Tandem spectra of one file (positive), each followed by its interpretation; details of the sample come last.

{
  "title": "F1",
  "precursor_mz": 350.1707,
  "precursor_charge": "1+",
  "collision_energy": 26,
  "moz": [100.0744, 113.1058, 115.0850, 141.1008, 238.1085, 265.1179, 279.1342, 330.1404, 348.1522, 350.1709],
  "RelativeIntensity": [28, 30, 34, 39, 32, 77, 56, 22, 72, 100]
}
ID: Fragments with one fitting formula: 115.0850 C5H11N2O+, 113.1058 C6H13N2+. No formula scored well. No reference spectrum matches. Elutes at 400 s.

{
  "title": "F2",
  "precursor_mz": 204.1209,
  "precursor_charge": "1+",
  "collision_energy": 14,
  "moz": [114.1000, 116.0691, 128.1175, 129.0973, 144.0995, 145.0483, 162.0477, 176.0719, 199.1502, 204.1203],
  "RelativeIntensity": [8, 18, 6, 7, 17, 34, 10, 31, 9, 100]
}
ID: Tentative composition C9H18NO4+. Elutes at 402 s.

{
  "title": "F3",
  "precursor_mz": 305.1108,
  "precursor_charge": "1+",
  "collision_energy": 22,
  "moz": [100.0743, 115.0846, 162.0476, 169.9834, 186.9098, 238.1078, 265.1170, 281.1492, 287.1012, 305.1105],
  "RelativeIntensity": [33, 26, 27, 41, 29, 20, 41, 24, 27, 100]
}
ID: Tentative composition C10H22N2NaO5S+. This ion alone may not settle the call. Elutes at 402 s.

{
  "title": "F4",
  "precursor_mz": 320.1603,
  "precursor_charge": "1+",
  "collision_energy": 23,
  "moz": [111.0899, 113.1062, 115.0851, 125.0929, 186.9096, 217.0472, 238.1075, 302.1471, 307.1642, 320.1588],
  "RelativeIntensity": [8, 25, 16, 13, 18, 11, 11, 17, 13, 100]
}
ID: Fragments with one fitting formula: 115.0851 C5H11N2O+, 113.1062 C6H13N2+, 111.0899 C6H11N2+. No formula scored well. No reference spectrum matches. Elutes at 402 s.

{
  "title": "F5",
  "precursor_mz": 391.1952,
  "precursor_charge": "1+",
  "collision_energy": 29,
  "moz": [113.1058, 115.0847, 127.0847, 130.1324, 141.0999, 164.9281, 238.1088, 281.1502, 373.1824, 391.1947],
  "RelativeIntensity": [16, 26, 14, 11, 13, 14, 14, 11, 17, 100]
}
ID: Fragments with one fitting formula: 130.1324 C6H16N3+, 113.1058 C6H13N2+. No formula scored well. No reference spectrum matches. Elutes at 406 s.

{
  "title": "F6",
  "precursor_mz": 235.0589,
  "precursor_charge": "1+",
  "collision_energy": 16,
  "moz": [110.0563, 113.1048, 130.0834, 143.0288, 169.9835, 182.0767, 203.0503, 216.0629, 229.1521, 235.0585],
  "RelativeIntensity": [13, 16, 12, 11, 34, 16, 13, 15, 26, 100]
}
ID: No formula scored well. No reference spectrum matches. Elutes at 406 s.

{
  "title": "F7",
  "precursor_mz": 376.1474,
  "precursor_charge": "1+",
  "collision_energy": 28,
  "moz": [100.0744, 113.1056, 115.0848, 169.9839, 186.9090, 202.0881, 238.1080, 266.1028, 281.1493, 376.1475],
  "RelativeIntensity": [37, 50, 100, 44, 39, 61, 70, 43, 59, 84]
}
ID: Fragments with one fitting formula: 115.0848 C5H11N2O+, 113.1056 C6H13N2+. No formula scored well. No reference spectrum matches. Elutes at 406 s.

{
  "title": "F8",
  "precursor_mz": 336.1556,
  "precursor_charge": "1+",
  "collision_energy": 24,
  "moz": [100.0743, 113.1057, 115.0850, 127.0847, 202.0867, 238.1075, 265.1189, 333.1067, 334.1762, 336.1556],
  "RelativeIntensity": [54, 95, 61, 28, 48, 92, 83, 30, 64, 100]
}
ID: Fragments with one fitting formula: 115.0850 C5H11N2O+, 113.1057 C6H13N2+. No formula scored well. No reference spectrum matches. Elutes at 412 s.

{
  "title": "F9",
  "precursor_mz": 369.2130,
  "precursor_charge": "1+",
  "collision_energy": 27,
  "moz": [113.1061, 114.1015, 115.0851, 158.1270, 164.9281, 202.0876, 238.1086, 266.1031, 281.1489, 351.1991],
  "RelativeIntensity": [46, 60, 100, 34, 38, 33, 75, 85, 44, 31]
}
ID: Fragments with one fitting formula: 158.1270 C7H16N3O+, 115.0851 C5H11N2O+, 114.1015 C5H12N3+, 113.1061 C6H13N2+. No formula scored well. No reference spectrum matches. Elutes at 413 s.

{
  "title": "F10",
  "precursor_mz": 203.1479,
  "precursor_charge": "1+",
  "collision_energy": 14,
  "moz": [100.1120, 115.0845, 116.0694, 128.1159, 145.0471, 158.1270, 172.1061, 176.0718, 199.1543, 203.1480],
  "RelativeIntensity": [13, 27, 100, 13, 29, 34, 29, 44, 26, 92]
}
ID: Tentative composition C8H19N4O2+. The call may need more than this one scan. Elutes at 414 s.
Peak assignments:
- 100.1120 = C6H14N+
- 116.0694 = C5H10NO2+ loss of C3H9N3
- 158.1270 = C7H16N3O+ loss of CH3NO
- 172.1061 = C7H14N3O2+ loss of CH5N
- 203.1480 = C8H19N4O2+ precursor
Ranked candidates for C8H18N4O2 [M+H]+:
- 0.51 Symmetric dimethylarginine, CN=C(NC)NCCCC(N)C(=O)O
- 0.49 not listed

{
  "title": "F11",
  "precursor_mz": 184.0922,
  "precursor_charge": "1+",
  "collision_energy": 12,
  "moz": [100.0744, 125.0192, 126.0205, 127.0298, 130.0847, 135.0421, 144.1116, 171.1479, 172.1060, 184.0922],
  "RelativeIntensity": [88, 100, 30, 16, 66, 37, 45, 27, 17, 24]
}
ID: Tentative composition C7H15NNaO3+. This ion alone may not settle the call. Elutes at 414 s.
Peak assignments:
- 100.0744 = C5H10NO+ loss of C2H5NaO2
- 125.0192 = C4H6NaO3+ loss of C3H9N
- 130.0847 = C6H12NO2+ loss of CH3NaO
- 184.0922 = C7H15NNaO3+ precursor

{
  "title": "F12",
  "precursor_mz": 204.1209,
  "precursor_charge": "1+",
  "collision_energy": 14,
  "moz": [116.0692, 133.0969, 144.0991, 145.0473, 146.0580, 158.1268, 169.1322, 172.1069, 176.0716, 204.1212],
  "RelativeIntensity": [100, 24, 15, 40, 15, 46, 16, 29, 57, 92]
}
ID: Tentative composition C9H18NO4+. Elutes at 414 s.

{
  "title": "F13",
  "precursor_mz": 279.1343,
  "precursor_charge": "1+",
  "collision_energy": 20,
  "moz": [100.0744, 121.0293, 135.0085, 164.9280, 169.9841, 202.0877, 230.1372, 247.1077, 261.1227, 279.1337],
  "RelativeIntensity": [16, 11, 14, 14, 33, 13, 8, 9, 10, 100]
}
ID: Precursor loses H2O to 261.1227, CH4O to 247.1077. No formula scored well. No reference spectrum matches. Elutes at 415 s.

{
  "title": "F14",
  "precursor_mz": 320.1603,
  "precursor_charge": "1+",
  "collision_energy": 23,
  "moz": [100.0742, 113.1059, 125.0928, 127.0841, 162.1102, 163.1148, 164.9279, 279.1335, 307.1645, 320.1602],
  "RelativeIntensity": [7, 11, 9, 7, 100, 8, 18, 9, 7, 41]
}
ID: Fragments with one fitting formula: 113.1059 C6H13N2+. No formula scored well. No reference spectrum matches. Elutes at 418 s.

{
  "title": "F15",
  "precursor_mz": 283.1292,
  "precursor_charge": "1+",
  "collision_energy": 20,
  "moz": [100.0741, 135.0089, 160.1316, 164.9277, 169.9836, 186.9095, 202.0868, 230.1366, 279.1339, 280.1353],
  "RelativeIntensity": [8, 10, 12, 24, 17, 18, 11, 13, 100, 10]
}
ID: Tentative composition C10H23N2O5S+. A better scan would help confirm this. Much of the strong signal is not assigned to this ion. Elutes at 419 s.

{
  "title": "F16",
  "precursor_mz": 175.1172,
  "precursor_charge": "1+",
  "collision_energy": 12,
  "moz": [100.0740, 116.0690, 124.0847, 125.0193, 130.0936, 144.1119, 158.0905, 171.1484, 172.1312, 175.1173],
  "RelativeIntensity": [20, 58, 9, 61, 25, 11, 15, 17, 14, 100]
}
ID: The ion is C6H15N4O2+. A better scan would help confirm this. Elutes at 421 s.

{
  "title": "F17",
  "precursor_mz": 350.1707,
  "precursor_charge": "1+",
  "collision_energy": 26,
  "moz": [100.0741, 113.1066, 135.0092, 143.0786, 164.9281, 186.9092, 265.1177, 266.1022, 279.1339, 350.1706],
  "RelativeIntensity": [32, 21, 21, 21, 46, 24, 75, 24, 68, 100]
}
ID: Fragments with one fitting formula: 113.1066 C6H13N2+. No formula scored well. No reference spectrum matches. Elutes at 422 s.

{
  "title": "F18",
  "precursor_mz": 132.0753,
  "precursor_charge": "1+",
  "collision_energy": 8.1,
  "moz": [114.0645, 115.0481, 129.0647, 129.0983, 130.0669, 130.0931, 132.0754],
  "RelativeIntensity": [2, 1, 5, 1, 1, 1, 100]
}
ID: The ion is C4H10N3O2+. A better scan would help confirm this. Elutes at 429 s.

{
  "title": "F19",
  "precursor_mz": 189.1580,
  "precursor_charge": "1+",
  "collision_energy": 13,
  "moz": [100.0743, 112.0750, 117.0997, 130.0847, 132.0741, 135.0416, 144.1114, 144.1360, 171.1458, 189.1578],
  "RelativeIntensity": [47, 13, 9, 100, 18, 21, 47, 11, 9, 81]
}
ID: Tentative composition C9H21N2O2+. A better scan would help confirm this. Elutes at 429 s.
Peak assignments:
- 100.0743 = C5H10NO+ loss of C4H11NO
- 112.0750 = C6H10NO+ loss of C3H11NO
- 130.0847 = C6H12NO2+ loss of C3H9N
- 189.1578 = C9H21N2O2+ precursor

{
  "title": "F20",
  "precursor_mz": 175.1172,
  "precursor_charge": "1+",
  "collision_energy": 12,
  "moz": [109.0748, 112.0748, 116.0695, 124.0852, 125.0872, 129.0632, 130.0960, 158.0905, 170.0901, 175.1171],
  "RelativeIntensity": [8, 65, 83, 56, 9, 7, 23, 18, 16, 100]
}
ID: C6H15N4O2+; most likely C6H14N4O2 as [M+H]+. No structure assigned. Elutes at 432 s.

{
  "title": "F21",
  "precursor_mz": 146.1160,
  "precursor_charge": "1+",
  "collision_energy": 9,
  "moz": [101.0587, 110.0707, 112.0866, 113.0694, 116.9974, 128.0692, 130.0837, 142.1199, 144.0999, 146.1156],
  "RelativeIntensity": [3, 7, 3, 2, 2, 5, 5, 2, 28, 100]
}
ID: Tentative composition C7H16NO2+. Elutes at 432 s.

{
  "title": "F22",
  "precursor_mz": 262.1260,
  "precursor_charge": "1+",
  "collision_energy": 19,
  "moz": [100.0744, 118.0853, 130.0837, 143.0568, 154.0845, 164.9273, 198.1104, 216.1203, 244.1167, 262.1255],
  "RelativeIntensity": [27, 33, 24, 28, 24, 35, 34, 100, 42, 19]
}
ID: C11H20NO6+; most likely C11H19NO6 as [M+H]+. No structure assigned. Elutes at 433 s.
Peak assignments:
- 100.0744 = C5H10NO+
- 118.0853 = C5H12NO2+
- 154.0845 = C8H12NO2+
- 198.1104 = C10H16NO3+ loss of CH2O2 + H2O
- 216.1203 = C10H18NO4+ loss of CH2O2
- 244.1167 = C11H18NO5+ loss of H2O
- 262.1255 = C11H20NO6+ precursor

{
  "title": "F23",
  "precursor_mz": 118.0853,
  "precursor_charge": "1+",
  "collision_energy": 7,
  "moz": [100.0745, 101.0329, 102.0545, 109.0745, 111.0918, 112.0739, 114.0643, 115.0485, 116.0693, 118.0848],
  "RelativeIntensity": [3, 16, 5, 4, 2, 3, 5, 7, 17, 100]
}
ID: The ion is C5H12NO2+. Elutes at 434 s.

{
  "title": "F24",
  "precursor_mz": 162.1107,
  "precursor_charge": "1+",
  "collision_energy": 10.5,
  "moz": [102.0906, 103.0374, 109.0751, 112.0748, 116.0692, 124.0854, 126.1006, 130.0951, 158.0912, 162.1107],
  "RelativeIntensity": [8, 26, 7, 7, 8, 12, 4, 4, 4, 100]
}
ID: Tentative composition C7H16NO3+. Elutes at 436 s.
Peak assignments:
- 102.0906 = C5H12NO+ loss of C2H4O2
- 103.0374 = C4H7O3+ loss of C3H9N
- 112.0748 = C6H10NO+ loss of CH6O2
- 116.0692 = C5H10NO2+ loss of C2H6O
- 162.1107 = C7H16NO3+ precursor

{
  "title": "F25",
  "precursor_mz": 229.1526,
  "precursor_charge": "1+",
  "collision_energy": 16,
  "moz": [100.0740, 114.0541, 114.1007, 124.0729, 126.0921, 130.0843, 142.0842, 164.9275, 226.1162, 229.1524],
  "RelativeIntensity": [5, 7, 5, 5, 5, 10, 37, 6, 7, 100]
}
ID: [M+H]+ of C11H20N2O3; best candidate, uncertain: Tmap, CC(C(=O)N1CCCC1C(=O)[O-])[N+](C)(C)C. A better scan would help confirm this. Elutes at 436 s.
Peak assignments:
- 100.0740 = C5H10NO+
- 114.0541 = C5H8NO2+
- 130.0843 = C6H12NO2+ loss of C5H9NO
- 142.0842 = C7H12NO2+ loss of C4H9NO
- 229.1524 = C11H21N2O3+ precursor
Ranked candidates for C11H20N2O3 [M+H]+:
- 0.67 Tmap, CC(C(=O)N1CCCC1C(=O)[O-])[N+](C)(C)C
- 0.33 not listed

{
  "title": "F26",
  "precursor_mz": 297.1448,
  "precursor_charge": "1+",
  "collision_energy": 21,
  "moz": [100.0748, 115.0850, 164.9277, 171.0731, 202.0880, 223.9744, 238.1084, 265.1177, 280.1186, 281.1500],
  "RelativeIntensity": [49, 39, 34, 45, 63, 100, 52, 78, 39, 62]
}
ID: Precursor loses NH3 to 280.1186, CH4O to 265.1177. Fragments with one fitting formula: 115.0850 C5H11N2O+. No formula scored well. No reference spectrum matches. Elutes at 437 s.

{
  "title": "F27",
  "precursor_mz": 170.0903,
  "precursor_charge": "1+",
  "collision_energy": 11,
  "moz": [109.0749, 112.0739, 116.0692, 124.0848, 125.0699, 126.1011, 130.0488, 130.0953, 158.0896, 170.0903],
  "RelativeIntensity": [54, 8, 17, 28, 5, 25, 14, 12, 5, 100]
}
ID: Precursor loses CO2 to 126.1011, CH2O2 to 124.0848. Fragments with one fitting formula: 126.1011 C6H12N3+, 116.0692 C5H10NO2+, 109.0749 C6H9N2+. No formula scored well. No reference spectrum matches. Elutes at 439 s.

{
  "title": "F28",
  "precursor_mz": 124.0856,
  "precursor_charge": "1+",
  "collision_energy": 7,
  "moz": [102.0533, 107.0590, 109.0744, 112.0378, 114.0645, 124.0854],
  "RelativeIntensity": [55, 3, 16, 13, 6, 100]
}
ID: The ion is C6H10N3+. May be an in-source fragment. Elutes at 440 s.

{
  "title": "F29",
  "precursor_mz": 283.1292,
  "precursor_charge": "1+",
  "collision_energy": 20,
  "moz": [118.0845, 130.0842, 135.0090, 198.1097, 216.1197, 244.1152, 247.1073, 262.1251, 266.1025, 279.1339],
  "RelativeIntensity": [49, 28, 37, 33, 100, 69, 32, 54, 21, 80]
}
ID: Tentative composition C10H23N2O5S+. A better scan would help confirm this. Elutes at 440 s.

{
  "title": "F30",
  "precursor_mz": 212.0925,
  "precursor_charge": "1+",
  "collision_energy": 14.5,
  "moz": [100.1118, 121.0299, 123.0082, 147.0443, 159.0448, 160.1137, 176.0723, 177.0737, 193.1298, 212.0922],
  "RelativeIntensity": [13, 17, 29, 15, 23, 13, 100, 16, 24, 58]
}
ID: Precursor loses 2 H2O to 176.0723, C3H9NO2 to 121.0299. No formula scored well. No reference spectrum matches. Elutes at 443 s.

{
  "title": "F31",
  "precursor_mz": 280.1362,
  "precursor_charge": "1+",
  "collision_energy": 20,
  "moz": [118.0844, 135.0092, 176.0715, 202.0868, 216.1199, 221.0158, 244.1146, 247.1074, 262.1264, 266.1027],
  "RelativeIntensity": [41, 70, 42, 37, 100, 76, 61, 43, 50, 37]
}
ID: The ion is C11H22NO7+. A better scan would help confirm this. Elutes at 443 s.

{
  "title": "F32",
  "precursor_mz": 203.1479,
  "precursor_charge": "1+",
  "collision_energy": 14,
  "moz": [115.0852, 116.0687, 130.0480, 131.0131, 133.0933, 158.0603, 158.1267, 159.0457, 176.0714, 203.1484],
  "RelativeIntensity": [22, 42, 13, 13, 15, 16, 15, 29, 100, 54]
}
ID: Precursor loses CH3NO to 158.1267. Fragments with one fitting formula: 158.1267 C7H16N3O+, 116.0687 C5H10NO2+, 115.0852 C5H11N2O+. No formula scored well. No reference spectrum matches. Elutes at 444 s.

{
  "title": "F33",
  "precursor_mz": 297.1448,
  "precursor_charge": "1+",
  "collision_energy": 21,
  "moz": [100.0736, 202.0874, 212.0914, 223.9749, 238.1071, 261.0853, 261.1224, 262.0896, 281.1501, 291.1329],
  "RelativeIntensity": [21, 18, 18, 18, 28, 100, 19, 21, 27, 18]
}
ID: No formula scored well. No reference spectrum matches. Elutes at 446 s.

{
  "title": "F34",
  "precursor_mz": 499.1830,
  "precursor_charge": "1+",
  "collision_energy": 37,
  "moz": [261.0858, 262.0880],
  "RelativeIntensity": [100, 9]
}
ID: Tentative composition C16H36N4NaO8S2+. Elutes at 450 s.

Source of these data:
Source: Homo sapiens
Instrument: Agilent 6550 QTOF
Run details: material: follicular fluid; method: HILIC positive mode; sample source: Follicular fluid; fertility status: Control
Project: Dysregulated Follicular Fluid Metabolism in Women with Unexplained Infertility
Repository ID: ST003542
